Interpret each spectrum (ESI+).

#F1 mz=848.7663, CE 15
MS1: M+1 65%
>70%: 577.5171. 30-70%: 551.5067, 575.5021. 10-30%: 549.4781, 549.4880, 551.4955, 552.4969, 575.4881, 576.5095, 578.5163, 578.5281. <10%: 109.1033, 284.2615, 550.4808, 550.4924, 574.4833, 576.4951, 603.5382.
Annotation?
Ion formula C53H102NO6+; adduct and structure open. RT 17.0 min.

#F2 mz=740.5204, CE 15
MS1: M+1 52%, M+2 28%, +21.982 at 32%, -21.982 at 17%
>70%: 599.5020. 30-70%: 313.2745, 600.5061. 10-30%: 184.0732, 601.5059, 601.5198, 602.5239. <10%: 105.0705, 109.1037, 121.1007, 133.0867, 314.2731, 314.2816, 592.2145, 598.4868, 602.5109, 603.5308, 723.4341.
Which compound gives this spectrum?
Ion formula C41H75NO8P+; adduct and structure open. RT 2.5 min.

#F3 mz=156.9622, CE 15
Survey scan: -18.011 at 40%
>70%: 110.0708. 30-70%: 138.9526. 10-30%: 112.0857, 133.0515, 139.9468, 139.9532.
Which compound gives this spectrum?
Neutral losses: H2O to 138.9526. No confident formula. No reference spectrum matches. RT 12.6 min.

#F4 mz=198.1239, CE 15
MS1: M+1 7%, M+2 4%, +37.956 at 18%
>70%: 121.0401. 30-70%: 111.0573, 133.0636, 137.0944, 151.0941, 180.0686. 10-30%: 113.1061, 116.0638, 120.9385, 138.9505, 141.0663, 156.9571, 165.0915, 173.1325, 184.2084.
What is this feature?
By mass alone: 141.0663 C6H9N2O2+. No confident formula. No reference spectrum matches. RT 9.5 min.

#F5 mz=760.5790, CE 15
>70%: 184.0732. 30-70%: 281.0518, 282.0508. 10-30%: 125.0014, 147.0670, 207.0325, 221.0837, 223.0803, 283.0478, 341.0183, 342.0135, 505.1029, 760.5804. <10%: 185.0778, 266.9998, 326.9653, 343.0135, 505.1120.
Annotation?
Ion formula C42H83NO8P+; adduct and structure open. This scan alone may not settle the call. The spectrum may be mixed. RT 4.0 min.

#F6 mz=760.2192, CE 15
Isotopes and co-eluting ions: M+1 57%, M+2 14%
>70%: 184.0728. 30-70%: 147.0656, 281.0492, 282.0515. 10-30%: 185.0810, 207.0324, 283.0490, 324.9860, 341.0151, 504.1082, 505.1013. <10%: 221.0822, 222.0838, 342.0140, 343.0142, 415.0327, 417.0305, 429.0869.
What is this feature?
Likely siloxane background ion. This scan alone may not settle the call. RT 6.5 min.

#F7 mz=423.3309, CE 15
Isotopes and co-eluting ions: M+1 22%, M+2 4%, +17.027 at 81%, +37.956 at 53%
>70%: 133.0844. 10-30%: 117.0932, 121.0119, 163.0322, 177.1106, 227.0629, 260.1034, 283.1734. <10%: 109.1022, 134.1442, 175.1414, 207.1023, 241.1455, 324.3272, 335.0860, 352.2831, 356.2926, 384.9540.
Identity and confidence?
Ranked ion formulas (unconfirmed): C23H43N4O3+ 0.09. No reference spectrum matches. RT 1.4 min.

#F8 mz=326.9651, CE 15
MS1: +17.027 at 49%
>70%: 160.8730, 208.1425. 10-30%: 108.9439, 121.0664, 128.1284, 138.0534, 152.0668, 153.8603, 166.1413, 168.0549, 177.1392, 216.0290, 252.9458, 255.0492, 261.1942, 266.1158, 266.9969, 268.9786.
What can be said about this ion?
No confident formula. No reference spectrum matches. RT 15.8 min.

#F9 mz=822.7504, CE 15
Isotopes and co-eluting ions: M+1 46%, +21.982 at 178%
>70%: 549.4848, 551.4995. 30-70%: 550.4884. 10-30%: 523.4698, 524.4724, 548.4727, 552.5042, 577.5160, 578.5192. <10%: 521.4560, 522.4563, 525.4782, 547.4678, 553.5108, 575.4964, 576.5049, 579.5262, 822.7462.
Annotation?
Ion formula probably C51H100NO6+. The call may need more than this one scan. RT 1.3 min.

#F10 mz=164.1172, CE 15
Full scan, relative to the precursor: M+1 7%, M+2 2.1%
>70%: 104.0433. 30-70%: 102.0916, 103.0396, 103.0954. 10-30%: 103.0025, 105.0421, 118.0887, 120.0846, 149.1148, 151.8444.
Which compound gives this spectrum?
By mass alone: 102.0916 C5H12NO+. No confident formula. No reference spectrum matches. RT 9.8 min.

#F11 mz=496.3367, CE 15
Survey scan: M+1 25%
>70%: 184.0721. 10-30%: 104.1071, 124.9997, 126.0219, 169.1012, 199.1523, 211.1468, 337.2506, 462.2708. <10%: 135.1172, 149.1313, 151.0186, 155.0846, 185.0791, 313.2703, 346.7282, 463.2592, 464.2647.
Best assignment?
Ion formula C24H51NO7P+; adduct and structure open. This scan alone may not settle the call. RT 5.0 min.

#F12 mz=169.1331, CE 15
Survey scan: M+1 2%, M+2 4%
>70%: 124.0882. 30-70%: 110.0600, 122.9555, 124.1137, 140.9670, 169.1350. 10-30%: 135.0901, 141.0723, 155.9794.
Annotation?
Ion formula probably C9H17N2O+. Some main peaks are unassigned, so the spectrum may be mixed. RT 12.1 min.

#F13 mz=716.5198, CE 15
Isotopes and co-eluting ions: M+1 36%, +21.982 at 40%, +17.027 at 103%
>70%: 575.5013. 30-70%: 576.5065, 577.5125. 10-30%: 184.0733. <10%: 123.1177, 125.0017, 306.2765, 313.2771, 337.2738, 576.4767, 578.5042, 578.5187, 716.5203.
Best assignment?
Ion formula C39H75NO8P+; adduct and structure open. RT 2.4 min.

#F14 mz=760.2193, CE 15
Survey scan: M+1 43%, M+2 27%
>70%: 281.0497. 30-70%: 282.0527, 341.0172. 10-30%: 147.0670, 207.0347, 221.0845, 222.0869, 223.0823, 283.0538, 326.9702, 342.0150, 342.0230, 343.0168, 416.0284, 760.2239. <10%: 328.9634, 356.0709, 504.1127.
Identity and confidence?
Likely siloxane background ion. RT 14.6 min.

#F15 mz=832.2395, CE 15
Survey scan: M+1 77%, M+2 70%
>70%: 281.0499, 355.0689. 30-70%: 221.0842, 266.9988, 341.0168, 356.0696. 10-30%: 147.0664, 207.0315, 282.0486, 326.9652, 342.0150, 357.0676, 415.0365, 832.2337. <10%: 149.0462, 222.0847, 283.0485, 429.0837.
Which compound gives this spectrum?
By mass alone: 149.0462 C6H5N4O+, 147.0664 C7H7N4+. No confident formula. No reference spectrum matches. RT 12.3 min.

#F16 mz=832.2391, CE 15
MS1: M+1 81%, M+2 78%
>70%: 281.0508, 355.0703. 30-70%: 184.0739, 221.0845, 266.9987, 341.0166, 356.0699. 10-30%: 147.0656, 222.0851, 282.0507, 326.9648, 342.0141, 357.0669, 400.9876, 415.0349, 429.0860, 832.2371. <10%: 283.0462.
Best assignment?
By mass alone: 147.0656 C6H11O4+. No confident formula. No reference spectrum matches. RT 3.8 min.

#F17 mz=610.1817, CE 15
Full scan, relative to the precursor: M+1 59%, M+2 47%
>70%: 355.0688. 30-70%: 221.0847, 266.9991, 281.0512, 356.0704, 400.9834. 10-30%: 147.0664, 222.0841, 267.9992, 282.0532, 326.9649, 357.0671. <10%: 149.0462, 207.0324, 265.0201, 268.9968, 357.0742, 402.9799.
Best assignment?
By mass alone: 149.0462 C6H5N4O+, 147.0664 C7H7N4+. No confident formula. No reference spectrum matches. RT 17.3 min.

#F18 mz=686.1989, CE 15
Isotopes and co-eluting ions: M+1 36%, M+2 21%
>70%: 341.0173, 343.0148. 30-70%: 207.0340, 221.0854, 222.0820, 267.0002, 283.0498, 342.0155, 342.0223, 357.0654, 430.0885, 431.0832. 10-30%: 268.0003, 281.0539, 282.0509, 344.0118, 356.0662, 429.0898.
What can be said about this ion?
No confident formula. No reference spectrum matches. RT 4.2 min.

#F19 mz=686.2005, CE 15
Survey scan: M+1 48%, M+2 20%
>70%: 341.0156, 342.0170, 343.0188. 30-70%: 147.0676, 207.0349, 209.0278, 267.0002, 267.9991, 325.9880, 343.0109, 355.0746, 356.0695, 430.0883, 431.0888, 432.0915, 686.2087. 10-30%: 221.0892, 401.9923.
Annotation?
Likely siloxane background ion. This scan alone may not settle the call. RT 11.8 min.

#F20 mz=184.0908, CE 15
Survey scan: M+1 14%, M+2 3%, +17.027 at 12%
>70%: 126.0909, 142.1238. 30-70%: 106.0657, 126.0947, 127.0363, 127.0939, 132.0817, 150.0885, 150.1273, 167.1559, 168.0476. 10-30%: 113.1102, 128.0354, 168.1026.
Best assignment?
By mass alone: 106.0657 C7H8N+. No confident formula. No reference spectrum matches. RT 9.2 min.

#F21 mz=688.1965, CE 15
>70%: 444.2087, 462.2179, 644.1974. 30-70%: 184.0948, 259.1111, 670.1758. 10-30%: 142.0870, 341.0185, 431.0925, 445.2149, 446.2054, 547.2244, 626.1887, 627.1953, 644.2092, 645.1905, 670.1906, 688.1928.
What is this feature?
By mass alone: 142.0870 C7H12NO2+. No confident formula. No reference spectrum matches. The spectrum may be mixed. RT 11.7 min.

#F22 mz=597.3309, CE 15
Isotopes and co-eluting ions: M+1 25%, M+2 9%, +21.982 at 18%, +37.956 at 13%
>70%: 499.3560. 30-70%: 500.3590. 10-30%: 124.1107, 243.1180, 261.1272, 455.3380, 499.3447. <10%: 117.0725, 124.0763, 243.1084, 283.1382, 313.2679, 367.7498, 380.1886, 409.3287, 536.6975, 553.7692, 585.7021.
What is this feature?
Likely hexadecanoyl-4'-phosphopantetheine, CCCCCCCCCCCCCCCC(=O)SCCNC(=O)CCNC(=O)C(O)C(C)(C)COP(=O)(O)O or a close isomer (C27H53N2O8PS, [M+H]+). RT 6.8 min.
Ranked candidates for C27H53N2O8PS [M+H]+: 0.72 hexadecanoyl-4'-phosphopantetheine, CCCCCCCCCCCCCCCC(=O)SCCNC(=O)CCNC(=O)C(O)C(C)(C)COP(=O)(O)O; 0.28 none of these
Peak formulas, by exact mass: 117.0725: C6H13S+; 124.0763: C7H10NO+; 313.2679: C18H37N2S+; 499.3560: C27H51N2O4S+ loss of H3PO4

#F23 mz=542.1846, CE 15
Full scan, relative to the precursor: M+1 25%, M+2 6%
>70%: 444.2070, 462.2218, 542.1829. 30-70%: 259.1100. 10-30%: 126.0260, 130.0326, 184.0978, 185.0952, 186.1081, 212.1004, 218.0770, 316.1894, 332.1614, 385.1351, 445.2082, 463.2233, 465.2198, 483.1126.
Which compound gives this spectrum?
Neutral losses: C3H9N to 483.1126, HPO3 to 462.2218. No confident formula. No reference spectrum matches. RT 11.7 min.

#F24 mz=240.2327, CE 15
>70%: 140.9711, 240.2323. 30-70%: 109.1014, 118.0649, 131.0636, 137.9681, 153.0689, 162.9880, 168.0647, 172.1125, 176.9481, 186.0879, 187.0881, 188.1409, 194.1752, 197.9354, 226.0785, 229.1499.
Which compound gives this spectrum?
By mass alone: 109.1014 C8H13+. No confident formula. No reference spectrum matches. The spectrum may be mixed. RT 14.4 min.

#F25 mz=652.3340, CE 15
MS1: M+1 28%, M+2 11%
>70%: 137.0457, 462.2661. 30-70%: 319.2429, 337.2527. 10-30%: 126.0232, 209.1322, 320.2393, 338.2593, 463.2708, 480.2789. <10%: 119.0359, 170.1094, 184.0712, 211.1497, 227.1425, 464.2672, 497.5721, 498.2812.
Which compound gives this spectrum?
By mass alone: 137.0457 C5H5N4O+. No confident formula. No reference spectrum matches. RT 4.5 min.

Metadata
MS platform: Waters SYNAPT G2-S
